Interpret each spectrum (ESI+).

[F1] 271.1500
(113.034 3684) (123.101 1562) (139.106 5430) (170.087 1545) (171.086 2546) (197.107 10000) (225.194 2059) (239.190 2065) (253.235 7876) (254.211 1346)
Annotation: No formula scored well. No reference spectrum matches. Elutes at 279 s.

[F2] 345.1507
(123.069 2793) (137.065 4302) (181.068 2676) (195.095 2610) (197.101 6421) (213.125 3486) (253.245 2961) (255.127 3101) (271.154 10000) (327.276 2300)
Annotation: Tentative composition C14H26NaO8+. This scan alone may not settle the call. Elutes at 281 s.

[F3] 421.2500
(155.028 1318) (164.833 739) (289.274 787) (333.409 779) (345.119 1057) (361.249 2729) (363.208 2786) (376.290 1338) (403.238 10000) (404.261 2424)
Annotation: Ranked ion formulas (unconfirmed): C23H37N2O3S+ (41% of fragment height). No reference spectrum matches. Elutes at 298 s.

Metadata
Organism: Homo sapiens
Acquired on: LTQ Orbitrap Velos
Preparation in this study: MPLEx chloroform/methanol extraction; lipid (organic) phase analysed by LC-MS/MS on LTQ Orbitrap Velos, positive mode, HSS T3 column.
Run details: extract: MPLEx chloroform/methanol, organic phase; method: lipidomics, positive mode, LTQ Orbitrap Velos, HSS T3 column; material: primary human airway epithelial cells; time: 12 h; treatment: mock infection
Study: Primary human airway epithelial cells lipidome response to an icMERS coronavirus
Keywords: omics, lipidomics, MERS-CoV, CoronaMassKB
